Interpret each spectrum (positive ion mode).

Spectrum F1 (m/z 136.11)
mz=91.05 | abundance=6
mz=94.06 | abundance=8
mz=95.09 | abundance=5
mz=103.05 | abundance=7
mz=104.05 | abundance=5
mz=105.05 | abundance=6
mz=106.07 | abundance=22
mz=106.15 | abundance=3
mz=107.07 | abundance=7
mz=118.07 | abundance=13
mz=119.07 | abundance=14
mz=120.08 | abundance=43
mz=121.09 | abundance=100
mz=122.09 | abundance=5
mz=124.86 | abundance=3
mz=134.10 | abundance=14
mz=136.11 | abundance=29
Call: Assigned ions: 94.06 C6H8N+, 91.05 C7H7+. Composition C9H14N+; not identified further. RT 9.6 min.

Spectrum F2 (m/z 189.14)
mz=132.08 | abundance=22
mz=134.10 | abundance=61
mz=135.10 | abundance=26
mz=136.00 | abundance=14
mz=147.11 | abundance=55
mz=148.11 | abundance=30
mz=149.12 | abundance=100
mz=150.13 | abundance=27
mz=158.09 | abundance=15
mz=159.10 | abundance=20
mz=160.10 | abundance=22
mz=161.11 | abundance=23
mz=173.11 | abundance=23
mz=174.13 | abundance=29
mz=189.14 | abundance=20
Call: Tentative composition C12H17N2+. This scan alone may not settle the call. RT 9.7 min.

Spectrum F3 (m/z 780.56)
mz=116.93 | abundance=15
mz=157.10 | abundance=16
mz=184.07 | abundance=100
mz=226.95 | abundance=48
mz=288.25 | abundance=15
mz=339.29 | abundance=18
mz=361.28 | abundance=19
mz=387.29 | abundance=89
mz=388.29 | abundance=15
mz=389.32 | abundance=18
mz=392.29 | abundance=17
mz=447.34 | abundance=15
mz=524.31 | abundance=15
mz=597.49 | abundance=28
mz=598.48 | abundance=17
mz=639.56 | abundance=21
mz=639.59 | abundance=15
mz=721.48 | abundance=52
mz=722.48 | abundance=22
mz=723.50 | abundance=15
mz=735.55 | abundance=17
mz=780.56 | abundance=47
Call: Assigned ions: 723.50 C41H72O8P+, 721.48 C41H70O8P+, 597.49 C39H65O4+, 392.29 C20H43NO4P+, 157.10 C12H13+. Tentative composition C44H79NO8P+. RT 9.8 min.

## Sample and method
Sample origin: Homo sapiens
Mass spectrometer: maXis
Sample: clinical group: cystic fibrosis; material: sputum; extract: ethyl acetate then methanol; method: maXis qTOF, positive mode
Data set: 4y longitudinal
Keywords: cystic fibrosis, sputum
